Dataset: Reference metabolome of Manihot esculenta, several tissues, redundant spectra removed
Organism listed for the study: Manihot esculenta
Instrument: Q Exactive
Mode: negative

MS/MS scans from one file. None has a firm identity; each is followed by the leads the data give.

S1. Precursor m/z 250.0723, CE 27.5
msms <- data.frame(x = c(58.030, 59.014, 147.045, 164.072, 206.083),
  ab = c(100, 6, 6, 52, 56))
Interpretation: Tentatively n-carboxyacetyl-d-phenylalanine, O=C(O)CC(=O)NC(Cc1ccccc1)C(=O)O (C12H13NO5, [M-H]-). Class: Carboxylic acids and derivatives.
Fragment ions: m/z 58.030 C2H4NO- | m/z 59.014 C2H3O2- | m/z 147.045 C9H7O2- | m/z 164.072 C9H10NO2- (loss of C3H2O3) | m/z 206.083 C11H12NO3- (loss of CO2)
Possible structures for C12H13NO5 [M-H]- (probability): 0.70 n-carboxyacetyl-d-phenylalanine, O=C(O)CC(=O)NC(Cc1ccccc1)C(=O)O | 0.30 something else

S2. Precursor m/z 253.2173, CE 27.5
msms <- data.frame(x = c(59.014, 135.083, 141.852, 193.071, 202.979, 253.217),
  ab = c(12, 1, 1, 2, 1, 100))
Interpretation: Likely formula C16H30O2 ([M-H]-, ion C16H29O2-).
Fragment ions: m/z 59.014 C2H3O2- | m/z 253.217 C16H29O2- precursor
Possible structures for C16H30O2 [M-H]- (probability): 0.30 11Z-Tetradecenyl acetate, CCC=CCCCCCCCCCCOC(C)=O | 0.04 12-methyltridec-11-enyl acetate, CC(=O)OCCCCCCCCCCC=C(C)C | 0.66 something else

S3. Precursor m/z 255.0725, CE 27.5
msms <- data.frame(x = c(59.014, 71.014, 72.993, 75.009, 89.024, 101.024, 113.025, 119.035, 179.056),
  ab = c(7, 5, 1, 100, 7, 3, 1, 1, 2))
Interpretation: Tentative composition C8H15O9-.
Fragment ions: m/z 59.014 C2H3O2- | m/z 71.014 C3H3O2- | m/z 75.009 C2H3O3- | m/z 89.024 C3H5O3-
Possible structures for C8H16O9 [M-H]- (probability): 0.19 O=C(CO)OC(O)C(O)C(O)C(O)C(O)CO | 0.08 2,3,4,5,6,7,8-heptahydroxyoctanoic acid, O=C(O)C(O)C(O)C(O)C(O)C(O)C(O)CO | 0.07 2-[(2R,3S,4R,5R)-1,2,3,4,5,6-hexahydroxyhexoxy]acetic acid, O=C(O)COC(O)C(O)C(O)C(O)C(O)CO | 0.66 something else

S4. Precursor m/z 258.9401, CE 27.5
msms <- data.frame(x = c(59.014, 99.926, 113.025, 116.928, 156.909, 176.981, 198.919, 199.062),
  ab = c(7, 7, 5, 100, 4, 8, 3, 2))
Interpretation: Likely inorganic or metal-containing ion.

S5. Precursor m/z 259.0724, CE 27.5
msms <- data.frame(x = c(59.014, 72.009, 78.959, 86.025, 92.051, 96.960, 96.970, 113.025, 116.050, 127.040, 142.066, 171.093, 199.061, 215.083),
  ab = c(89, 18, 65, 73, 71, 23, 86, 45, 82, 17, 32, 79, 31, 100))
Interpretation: Tentatively O=C(O)C1Cc2c([nH]c3ccccc23)C(C(=O)O)N1 (C13H12N2O4, [M-H]-).
Fragment ions: m/z 59.014 C2H3O2- | m/z 72.009 C2H2NO2- | m/z 86.025 C3H4NO2- | m/z 92.051 C6H6N- | m/z 113.025 C5H5O3- | m/z 116.050 C8H6N- | m/z 127.040 C6H7O3- | m/z 142.066 C10H8N- | m/z 171.093 C11H11N2- (loss of C2O4) | m/z 215.083 C12H11N2O2- (loss of CO2)
Possible structures for C13H12N2O4 [M-H]- (probability): 0.65 O=C(O)C1Cc2c([nH]c3ccccc23)C(C(=O)O)N1 | 0.35 something else

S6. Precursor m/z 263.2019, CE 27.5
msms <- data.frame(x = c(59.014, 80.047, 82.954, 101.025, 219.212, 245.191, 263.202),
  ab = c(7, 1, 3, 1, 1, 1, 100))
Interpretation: Likely formula C17H28O2 ([M-H]-, ion C17H27O2-).
Fragment ions: m/z 59.014 C2H3O2- | m/z 219.212 C16H27- (loss of CO2) | m/z 245.191 C17H25O- (loss of H2O) | m/z 263.202 C17H27O2- precursor

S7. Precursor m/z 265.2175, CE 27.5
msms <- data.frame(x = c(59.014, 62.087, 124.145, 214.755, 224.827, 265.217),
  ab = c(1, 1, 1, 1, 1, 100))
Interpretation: Tentative composition C17H29O2-.

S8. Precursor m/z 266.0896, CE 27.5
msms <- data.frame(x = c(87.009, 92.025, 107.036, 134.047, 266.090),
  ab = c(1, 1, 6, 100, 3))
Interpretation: Likely Adenosine, Nc1ncnc2c1ncn2C1OC(CO)C(O)C1O (C10H13N5O4, [M-H]-).
Fragment ions: m/z 107.036 C4H3N4- | m/z 134.047 C5H4N5- deprotonated adenine | m/z 266.090 C10H12N5O4- precursor
Possible structures for C10H13N5O4 [M-H]- (probability): 0.78 Adenosine, Nc1ncnc2c1ncn2C1OC(CO)C(O)C1O | 0.22 something else

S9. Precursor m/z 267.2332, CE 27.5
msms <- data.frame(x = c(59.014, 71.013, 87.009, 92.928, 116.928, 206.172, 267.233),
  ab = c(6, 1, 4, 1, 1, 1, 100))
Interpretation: Tentative composition C17H31O2-.
Fragment ions: m/z 59.014 C2H3O2- | m/z 71.013 C3H3O2- | m/z 267.233 C17H31O2- precursor

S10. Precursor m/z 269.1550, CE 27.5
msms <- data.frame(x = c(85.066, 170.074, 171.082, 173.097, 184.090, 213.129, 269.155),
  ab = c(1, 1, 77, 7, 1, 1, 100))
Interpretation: Likely formula C18H22O2 ([M-H]-, ion C18H21O2-).
Fragment ions: m/z 171.082 C12H11O- (loss of C6H10O) | m/z 173.097 C12H13O- (loss of C6H8O) | m/z 269.155 C18H21O2- precursor

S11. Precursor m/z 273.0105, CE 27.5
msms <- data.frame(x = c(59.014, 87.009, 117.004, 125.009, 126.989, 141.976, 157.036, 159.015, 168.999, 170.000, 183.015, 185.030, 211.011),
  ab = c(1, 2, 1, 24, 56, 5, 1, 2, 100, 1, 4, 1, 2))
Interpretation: Tentative formulas, best first: C7H13O7S2- (score 0.40, explains 87%). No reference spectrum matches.

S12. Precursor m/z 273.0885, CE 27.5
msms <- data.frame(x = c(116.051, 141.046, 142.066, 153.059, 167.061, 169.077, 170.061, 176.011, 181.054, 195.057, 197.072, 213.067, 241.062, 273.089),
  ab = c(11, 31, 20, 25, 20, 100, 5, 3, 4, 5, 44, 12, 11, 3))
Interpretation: Tentative composition C14H13N2O4-.
Fragment ions: m/z 116.051 C8H6N- | m/z 141.046 C9H5N2- | m/z 142.066 C10H8N- | m/z 153.059 C11H7N-• | m/z 167.061 C11H7N2- | m/z 169.077 C11H9N2- | m/z 170.061 C11H8NO- | m/z 195.057 C12H7N2O- (loss of C2H6O3) | m/z 197.072 C12H9N2O- (loss of C2H4O3) | m/z 213.067 C12H9N2O2- (loss of C2H4O2) | m/z 241.062 C13H9N2O3- (loss of CH4O) | m/z 273.089 C14H13N2O4- precursor

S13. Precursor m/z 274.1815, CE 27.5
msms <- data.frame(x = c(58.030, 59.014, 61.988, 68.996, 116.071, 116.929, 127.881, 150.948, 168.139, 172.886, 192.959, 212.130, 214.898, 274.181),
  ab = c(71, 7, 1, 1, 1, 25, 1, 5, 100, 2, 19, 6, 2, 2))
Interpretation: Tentative formulas, best first: C17H24NO2- (score 0.78, explains 52%). The first would be C17H25NO2 as [M-H]-. Assuming C17H24NO2-: peaks explained: 168.139 C10H18NO-, 59.014 C2H3O2-, 58.030 C2H4NO-. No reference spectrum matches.

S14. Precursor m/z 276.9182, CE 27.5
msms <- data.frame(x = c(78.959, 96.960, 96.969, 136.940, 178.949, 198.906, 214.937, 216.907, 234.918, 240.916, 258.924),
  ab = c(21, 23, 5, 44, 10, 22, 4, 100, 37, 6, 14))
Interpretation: Likely inorganic or metal-containing ion.

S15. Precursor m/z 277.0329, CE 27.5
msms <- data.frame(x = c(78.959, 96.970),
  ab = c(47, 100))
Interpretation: The ion is C6H14O10P-.
Fragment ions: m/z 78.959 O3P- | m/z 96.970 H2O4P-
Possible structures (probability): 0.30 Xylitol 5-phosphate, O=P(O)(O)OCC(O)C(O)C(O)CO as [M+HCOO]- | 0.19 O=P(O)(O)OC(O)C(O)C(O)C(O)C(O)CO as [M-H]- | 0.03 O=P(O)(O)OCC(O)C(O)C(O)C(O)C(O)O as [M-H]- (in silico) | 0.48 something else

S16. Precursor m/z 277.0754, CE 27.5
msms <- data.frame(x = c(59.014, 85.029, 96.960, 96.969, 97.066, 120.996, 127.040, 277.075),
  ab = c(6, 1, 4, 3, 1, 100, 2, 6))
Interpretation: Tentative formulas, best first: C11H17O6S- (score 0.81, explains 92%). The first would be C11H18O6S as [M-H]-. Assuming C11H17O6S-: fragment formulas: 120.996 C3H5O3S-, 96.960 HO4S-, 59.014 C2H3O2-. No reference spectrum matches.

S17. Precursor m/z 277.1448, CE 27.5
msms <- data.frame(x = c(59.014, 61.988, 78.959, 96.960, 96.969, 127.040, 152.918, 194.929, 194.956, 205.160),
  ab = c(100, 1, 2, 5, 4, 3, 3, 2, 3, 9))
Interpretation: Tentative formulas, best first: C16H21O4- (score 0.83, explains 57%). The first would be C16H22O4 as [M-H]-. Assuming C16H21O4-: peaks explained: 205.160 C14H21O-, 59.014 C2H3O2-. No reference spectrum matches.

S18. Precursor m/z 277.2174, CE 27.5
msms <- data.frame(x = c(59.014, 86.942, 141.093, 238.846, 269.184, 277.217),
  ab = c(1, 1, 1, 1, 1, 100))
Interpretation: Tentative composition C18H29O2-.

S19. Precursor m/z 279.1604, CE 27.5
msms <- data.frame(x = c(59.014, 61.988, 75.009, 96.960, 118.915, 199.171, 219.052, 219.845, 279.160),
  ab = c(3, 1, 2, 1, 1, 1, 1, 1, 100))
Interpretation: The ion is C16H23O4-.

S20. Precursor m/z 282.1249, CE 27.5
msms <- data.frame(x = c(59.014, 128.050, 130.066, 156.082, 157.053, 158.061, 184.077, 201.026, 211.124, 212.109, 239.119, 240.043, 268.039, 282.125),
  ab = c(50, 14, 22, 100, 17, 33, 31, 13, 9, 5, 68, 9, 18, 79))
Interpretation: Likely formula C16H17N3O2 ([M-H]-, ion C16H16N3O2-).
Fragment ions: m/z 59.014 C2H3O2- | m/z 128.050 C9H6N- | m/z 130.066 C9H8N- | m/z 156.082 C11H10N- | m/z 157.053 C10H7NO-• | m/z 158.061 C10H8NO- | m/z 184.077 C12H10NO- (loss of C4H6N2O) | m/z 211.124 C14H15N2- (loss of C2HNO2) | m/z 212.109 C14H14NO- (loss of C2H2N2O) | m/z 239.119 C15H15N2O- (loss of HNCO) | m/z 282.125 C16H16N3O2- precursor
Possible structures for C16H17N3O2 [M-H]- (probability): 0.19 CC1c2[nH]c3ccccc3c2CC2C(=O)N(C)CC(=O)N21 | 0.81 something else

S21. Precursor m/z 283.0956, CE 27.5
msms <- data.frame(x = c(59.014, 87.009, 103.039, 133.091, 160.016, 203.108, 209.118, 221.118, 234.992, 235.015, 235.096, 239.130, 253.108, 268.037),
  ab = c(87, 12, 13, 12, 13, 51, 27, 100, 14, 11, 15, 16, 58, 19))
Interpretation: Fragments with one fitting formula: 103.039 C4H7O3-, 87.009 C3H3O3-, 59.014 C2H3O2-. No formula scored well. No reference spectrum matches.

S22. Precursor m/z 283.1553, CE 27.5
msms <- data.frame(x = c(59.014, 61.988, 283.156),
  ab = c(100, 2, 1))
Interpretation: Likely formula C15H24O5 ([M-H]-, ion C15H23O5-).
Fragment ions: m/z 59.014 C2H3O2- | m/z 283.156 C15H23O5- precursor

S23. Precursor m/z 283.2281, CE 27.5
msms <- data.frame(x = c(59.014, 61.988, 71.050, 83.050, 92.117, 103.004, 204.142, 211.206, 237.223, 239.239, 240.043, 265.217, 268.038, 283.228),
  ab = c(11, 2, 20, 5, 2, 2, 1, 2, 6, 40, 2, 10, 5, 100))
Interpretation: The ion is C17H31O3-.
Fragment ions: m/z 59.014 C2H3O2- | m/z 71.050 C4H7O- | m/z 83.050 C5H7O- | m/z 211.206 C14H27O- (loss of C3H4O2) | m/z 237.223 C16H29O- (loss of CH2O2) | m/z 265.217 C17H29O2- (loss of H2O) | m/z 283.228 C17H31O3- precursor

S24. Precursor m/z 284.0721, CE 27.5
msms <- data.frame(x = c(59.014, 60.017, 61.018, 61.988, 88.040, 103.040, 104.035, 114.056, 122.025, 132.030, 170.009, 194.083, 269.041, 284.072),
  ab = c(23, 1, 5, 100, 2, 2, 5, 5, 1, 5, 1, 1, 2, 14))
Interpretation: Fragments with one fitting formula: 114.056 C5H8NO2-, 104.035 C3H6NO3-, 59.014 C2H3O2-. Tentative formulas, best first: C16H11FNO3- (score 0.09, explains 67%). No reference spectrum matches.

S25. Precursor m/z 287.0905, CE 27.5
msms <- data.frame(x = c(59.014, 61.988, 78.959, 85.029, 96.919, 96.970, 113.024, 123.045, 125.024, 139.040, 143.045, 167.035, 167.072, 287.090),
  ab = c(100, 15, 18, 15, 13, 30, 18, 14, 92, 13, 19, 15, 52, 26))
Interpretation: Fragments with one fitting formula: 167.072 C9H11O3-, 143.045 C5H7N2O3-, 139.040 C7H7O3-, 125.024 C6H5O3-, 123.045 C7H7O2-, 113.024 C5H5O3-, 85.029 C4H5O2-, 59.014 C2H3O2-. No formula scored well. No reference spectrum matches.

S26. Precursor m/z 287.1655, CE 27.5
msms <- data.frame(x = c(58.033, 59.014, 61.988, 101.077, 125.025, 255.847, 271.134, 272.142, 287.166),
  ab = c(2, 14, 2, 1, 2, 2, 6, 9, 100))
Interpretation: Tentative composition C18H23O3-.
Fragment ions: m/z 59.014 C2H3O2- | m/z 125.025 C6H5O3- | m/z 271.134 C17H19O3- (loss of CH4) | m/z 287.166 C18H23O3- precursor

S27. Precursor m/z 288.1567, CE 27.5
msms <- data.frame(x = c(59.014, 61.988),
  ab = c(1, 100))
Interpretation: Tentative composition C12H22N3O5-.

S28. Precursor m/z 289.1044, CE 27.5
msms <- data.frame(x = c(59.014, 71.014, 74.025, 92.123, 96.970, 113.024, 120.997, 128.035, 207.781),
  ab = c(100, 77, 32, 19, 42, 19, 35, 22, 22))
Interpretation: Tentatively CC(=O)NC1C(N)C=C(C(=O)O)OC1C(O)C(O)CO (C11H18N2O7, [M-H]-).
Fragment ions: m/z 59.014 C2H3O2- | m/z 71.014 C3H3O2- | m/z 74.025 C2H4NO2- | m/z 113.024 C5H5O3- | m/z 128.035 C5H6NO3-
Possible structures for C11H18N2O7 [M-H]- (probability): 0.62 CC(=O)NC1C(N)C=C(C(=O)O)OC1C(O)C(O)CO | 0.38 something else

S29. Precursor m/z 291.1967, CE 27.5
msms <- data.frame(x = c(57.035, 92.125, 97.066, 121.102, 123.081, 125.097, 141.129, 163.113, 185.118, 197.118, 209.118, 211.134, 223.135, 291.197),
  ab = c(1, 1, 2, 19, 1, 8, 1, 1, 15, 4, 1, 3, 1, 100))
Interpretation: Probably FA 18:4;O, C18H28O3, as [M-H]-.
Fragment ions: m/z 57.035 C3H5O- | m/z 97.066 C6H9O- | m/z 121.102 C9H13- | m/z 123.081 C8H11O- | m/z 125.097 C8H13O- | m/z 141.129 C9H17O- | m/z 185.118 C10H17O3- | m/z 197.118 C11H17O3- (loss of C7H10) | m/z 209.118 C12H17O3- (loss of C6H10) | m/z 211.134 C12H19O3- (loss of C6H8) | m/z 291.197 C18H27O3- precursor
